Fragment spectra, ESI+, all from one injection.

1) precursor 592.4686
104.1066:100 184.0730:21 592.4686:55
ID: Likely formula C32H66NO6P ([M+H]+, ion C32H67NO6P+). Class: Glycerophospholipids. Estimated probability 0.98. tR 42.1 min.
Assigned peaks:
- m/z 592.4686 C32H67NO6P+ precursor
- m/z 184.0730 C5H15NO4P+
- m/z 104.1066 C5H14NO+

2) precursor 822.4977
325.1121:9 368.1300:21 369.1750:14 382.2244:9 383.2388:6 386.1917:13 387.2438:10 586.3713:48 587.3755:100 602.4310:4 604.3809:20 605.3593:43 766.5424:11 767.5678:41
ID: Ion formula probably C48H69N3NaO7+. This scan alone may not settle the call. tR 42.3 min.

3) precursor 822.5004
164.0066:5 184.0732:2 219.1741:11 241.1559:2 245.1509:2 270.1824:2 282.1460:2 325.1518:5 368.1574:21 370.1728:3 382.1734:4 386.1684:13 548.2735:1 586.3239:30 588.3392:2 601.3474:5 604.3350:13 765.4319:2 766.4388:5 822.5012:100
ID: Likely formula C48H69N3O7 ([M+Na]+, ion C48H69N3NaO7+). Estimated probability 0.89. tR 42.3 min.
Assigned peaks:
- m/z 822.5012 C48H69N3NaO7+ precursor
- m/z 766.4388 C44H61N3NaO7+
- m/z 588.3392 C33H47N3NaO5+
- m/z 586.3239 C33H45N3NaO5+
- m/z 386.1684 C18H25N3NaO5+
- m/z 382.1734 C19H25N3NaO4+
- m/z 370.1728 C18H25N3NaO4+
- m/z 368.1574 C18H23N3NaO4+
- m/z 325.1518 C17H22N2NaO3+
- m/z 282.1460 C16H21NNaO2+
- m/z 270.1824 C16H25NNaO+
- m/z 245.1509 C14H22NaO2+
- m/z 241.1559 C15H22NaO+
- m/z 219.1741 C15H23O+
- m/z 184.0732 C10H11NNaO+
- m/z 164.0066 C4H3N3NaO3+
Candidates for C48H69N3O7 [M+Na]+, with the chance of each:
- CC(C)(C)c1cc(Cn2c(=O)n(Cc3cc(C(C)(C)C)c(O)c(C(C)(C)C)c3)c(=O)n(Cc3cc(C(C)(C)C)c(O)c(C(C)(C)CO)c3)c2=O)cc(C(C)(C)C)c1O (in silico): 0.07
- CC(C)(C)c1cc(Cn2c(=O)n(Cc3cc(C(C)(C)C)c(O)c(C(C)(C)C)c3)c(=O)n(C(O)c3cc(C(C)(C)C)c(O)c(C(C)(C)C)c3)c2=O)cc(C(C)(C)C)c1O (in silico): 0.04
- CC(C)(C)c1cc(Cn2c(=O)n(Cc3cc(C(C)(C)C)c(O)c(C(C)(C)C)c3)c(=O)n(Cc3cc(C(C)(C)C)c(O)c(C(C)(C)C)c3O)c2=O)cc(C(C)(C)C)c1O (in silico): 0.04
- other: 0.85

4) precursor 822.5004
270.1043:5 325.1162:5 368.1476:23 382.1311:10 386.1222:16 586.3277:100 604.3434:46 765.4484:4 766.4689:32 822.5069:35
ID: Likely formula C48H69N3O7 ([M+Na]+, ion C48H69N3NaO7+). This scan alone may not settle the call. Estimated probability 0.83. tR 42.3 min.
Assigned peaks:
- m/z 822.5069 C48H69N3NaO7+ precursor
- m/z 766.4689 C48H64NO7+
- m/z 386.1222 C20H20NO7+
- m/z 325.1162 C16H18N2NaO4+
Candidates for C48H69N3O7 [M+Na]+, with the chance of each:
- CC(C)(C)c1cc(Cn2c(=O)n(Cc3cc(C(C)(C)C)c(O)c(C(C)(C)C)c3)c(=O)n(Cc3cc(C(C)(C)C)c(O)c(C(C)(C)CO)c3)c2=O)cc(C(C)(C)C)c1O (in silico): 0.05
- CC(C)(C)c1cc(Cn2c(=O)n(Cc3cc(C(C)(C)C)c(O)c(C(C)(C)C)c3)c(=O)n(C(O)c3cc(C(C)(C)C)c(O)c(C(C)(C)C)c3)c2=O)cc(C(C)(C)C)c1O (in silico): 0.03
- CC(C)(C)c1cc(Cn2c(=O)n(Cc3cc(C(C)(C)C)c(O)c(C(C)(C)C)c3)c(=O)n(Cc3cc(C(C)(C)C)c(O)c(C(C)(C)C)c3O)c2=O)cc(C(C)(C)C)c1O (in silico): 0.03
- other: 0.89

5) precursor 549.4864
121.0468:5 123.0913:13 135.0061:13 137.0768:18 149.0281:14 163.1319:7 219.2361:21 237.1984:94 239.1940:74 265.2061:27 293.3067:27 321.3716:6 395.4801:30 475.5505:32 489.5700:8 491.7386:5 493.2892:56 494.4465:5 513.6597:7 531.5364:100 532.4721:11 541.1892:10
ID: Ion formula C35H65O4+; adduct and structure open. This scan alone may not settle the call. tR 42.3 min.

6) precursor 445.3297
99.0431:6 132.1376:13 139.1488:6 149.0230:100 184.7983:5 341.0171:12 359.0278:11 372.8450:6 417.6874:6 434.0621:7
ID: Reads as siloxane background ion. This scan alone may not settle the call. Estimated probability 0.93. tR 42.8 min.

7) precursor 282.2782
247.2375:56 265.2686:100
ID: Ion formula probably C18H36NO+. This ion alone may not settle the call. Some main peaks are unassigned, so the spectrum may be mixed. tR 43.0 min.

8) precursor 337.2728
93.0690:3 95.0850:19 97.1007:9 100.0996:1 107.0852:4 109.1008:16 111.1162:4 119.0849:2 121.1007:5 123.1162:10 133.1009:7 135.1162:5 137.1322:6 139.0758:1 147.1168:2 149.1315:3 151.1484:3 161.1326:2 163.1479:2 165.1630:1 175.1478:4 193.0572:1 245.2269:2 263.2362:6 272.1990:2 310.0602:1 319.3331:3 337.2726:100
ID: Tentatively the lipid MG 18:2 (C21H38O4, [M+H-H2O]+). Estimated probability 0.70. tR 43.2 min.
Assigned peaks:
- m/z 337.2726 C21H37O3+ precursor
- m/z 263.2362 C18H31O+
- m/z 245.2269 C18H29+
- m/z 175.1478 C13H19+
- m/z 165.1630 C12H21+
- m/z 163.1479 C12H19+
- m/z 161.1326 C12H17+
- m/z 151.1484 C11H19+
- m/z 149.1315 C11H17+
- m/z 147.1168 C11H15+
- m/z 139.0758 C8H11O2+
- m/z 137.1322 C10H17+
- m/z 135.1162 C10H15+
- m/z 133.1009 C10H13+
- m/z 123.1162 C9H15+
- m/z 121.1007 C9H13+
- m/z 119.0849 C9H11+
- m/z 111.1162 C8H15+
- m/z 109.1008 C8H13+
- m/z 107.0852 C8H11+
- m/z 97.1007 C7H13+
- m/z 95.0850 C7H11+
- m/z 93.0690 C7H9+

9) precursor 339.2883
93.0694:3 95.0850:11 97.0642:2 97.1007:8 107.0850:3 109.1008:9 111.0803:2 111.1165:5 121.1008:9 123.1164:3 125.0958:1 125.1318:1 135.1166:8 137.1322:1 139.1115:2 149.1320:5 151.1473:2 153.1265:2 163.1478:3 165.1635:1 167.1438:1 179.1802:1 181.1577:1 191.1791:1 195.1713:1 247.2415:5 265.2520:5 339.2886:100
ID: Likely formula C21H40O4 ([M+H-H2O]+, ion C21H39O3+). Estimated probability 0.84. tR 43.4 min.
Assigned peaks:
- m/z 339.2886 C21H39O3+ precursor
- m/z 265.2520 C18H33O+
- m/z 247.2415 C18H31+
- m/z 191.1791 C14H23+
- m/z 181.1577 C12H21O+
- m/z 165.1635 C12H21+
- m/z 163.1478 C12H19+
- m/z 153.1265 C10H17O+
- m/z 151.1473 C11H19+
- m/z 149.1320 C11H17+
- m/z 139.1115 C9H15O+
- m/z 137.1322 C10H17+
- m/z 135.1166 C10H15+
- m/z 125.1318 C9H17+
- m/z 125.0958 C8H13O+
- m/z 123.1164 C9H15+
- m/z 121.1008 C9H13+
- m/z 111.1165 C8H15+
- m/z 111.0803 C7H11O+
- m/z 109.1008 C8H13+
- m/z 107.0850 C8H11+
- m/z 97.1007 C7H13+
- m/z 97.0642 C6H9O+
- m/z 95.0850 C7H11+
- m/z 93.0694 C7H9+

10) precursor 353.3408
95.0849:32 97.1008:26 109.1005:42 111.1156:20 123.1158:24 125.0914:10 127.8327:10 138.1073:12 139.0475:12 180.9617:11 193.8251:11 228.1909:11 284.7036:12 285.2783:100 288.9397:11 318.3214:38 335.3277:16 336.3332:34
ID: Ion formula probably C23H45O2+. This scan alone may not settle the call. Estimated probability 0.79. tR 43.5 min.
Assigned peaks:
- m/z 285.2783 C18H37O2+
- m/z 123.1158 C9H15+
- m/z 111.1156 C8H15+
- m/z 109.1005 C8H13+
- m/z 97.1008 C7H13+
- m/z 95.0849 C7H11+

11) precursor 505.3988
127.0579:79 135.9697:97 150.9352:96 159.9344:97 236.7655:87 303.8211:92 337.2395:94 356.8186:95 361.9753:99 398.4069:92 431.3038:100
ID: Ion formula probably C30H53N2O4+. This scan alone may not settle the call. tR 43.5 min.

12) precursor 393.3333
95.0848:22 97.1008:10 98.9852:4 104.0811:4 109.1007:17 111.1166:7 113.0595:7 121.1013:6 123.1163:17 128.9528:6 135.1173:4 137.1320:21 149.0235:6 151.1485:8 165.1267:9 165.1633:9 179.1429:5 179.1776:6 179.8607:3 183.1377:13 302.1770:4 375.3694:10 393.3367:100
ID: Likely formula C25H44O3 ([M+H]+, ion C25H45O3+). Estimated probability 0.71. tR 43.6 min.
Assigned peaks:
- m/z 393.3367 C25H45O3+ precursor
- m/z 183.1377 C11H19O2+
- m/z 179.1429 C12H19O+
- m/z 165.1633 C12H21+
- m/z 165.1267 C11H17O+
- m/z 151.1485 C11H19+
- m/z 137.1320 C10H17+
- m/z 135.1173 C10H15+
- m/z 123.1163 C9H15+
- m/z 121.1013 C9H13+
- m/z 113.0595 C6H9O2+
- m/z 111.1166 C8H15+
- m/z 109.1007 C8H13+
- m/z 97.1008 C7H13+
- m/z 95.0848 C7H11+

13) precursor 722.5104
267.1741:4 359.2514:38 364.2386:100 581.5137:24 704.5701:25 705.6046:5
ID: Ion formula C41H73NO7P+; adduct and structure open. Class: Glycerophospholipids. This scan alone may not settle the call. Estimated probability 0.98. tR 43.7 min.
Assigned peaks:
- m/z 267.1741 C19H23O+

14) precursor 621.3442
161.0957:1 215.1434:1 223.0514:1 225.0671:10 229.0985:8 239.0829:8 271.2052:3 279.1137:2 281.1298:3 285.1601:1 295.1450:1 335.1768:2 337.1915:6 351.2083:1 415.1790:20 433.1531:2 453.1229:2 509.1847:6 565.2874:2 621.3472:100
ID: Formula candidates: C34H55O6P2+ (score 0.44, explains 82%). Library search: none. tR 44.0 min.

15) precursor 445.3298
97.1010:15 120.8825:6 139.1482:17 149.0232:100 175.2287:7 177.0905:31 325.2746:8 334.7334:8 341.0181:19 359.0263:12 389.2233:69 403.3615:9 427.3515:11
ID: Likely formula C28H44O4 ([M+H]+, ion C28H45O4+). This scan alone may not settle the call. Estimated probability 0.78. tR 44.1 min.
Assigned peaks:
- m/z 177.0905 C11H13O2+
- m/z 149.0232 C8H5O3+
- m/z 139.1482 C10H19+
- m/z 97.1010 C7H13+

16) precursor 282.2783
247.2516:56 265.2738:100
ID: Ion formula C18H36NO+; adduct and structure open. This scan alone may not settle the call. tR 44.2 min.

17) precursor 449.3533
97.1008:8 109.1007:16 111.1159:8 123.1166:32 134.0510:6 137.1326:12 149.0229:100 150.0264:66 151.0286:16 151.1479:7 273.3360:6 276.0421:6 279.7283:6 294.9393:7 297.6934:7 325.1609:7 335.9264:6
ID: Small ions: 151.1479 C11H19+, 137.1326 C10H17+, 123.1166 C9H15+, 109.1007 C8H13+, 97.1008 C7H13+. No confident formula. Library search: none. tR 44.3 min.

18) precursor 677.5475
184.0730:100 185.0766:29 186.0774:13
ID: Reads as inorganic or metal-containing ion. This scan alone may not settle the call. Estimated probability 0.70. tR 44.5 min.

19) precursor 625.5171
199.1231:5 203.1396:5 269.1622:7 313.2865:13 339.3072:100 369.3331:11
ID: Ion formula C41H69O4+; adduct and structure open. This scan alone may not settle the call. tR 44.6 min.

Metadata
Source: Homo sapiens
Mass spectrometer: LTQ Orbitrap Velos
This injection: material: Calu-3 2B4 cells; method: lipidomics, positive mode; time: 12 hours; treatment: MERS-CoV delta16 mutant infection
Data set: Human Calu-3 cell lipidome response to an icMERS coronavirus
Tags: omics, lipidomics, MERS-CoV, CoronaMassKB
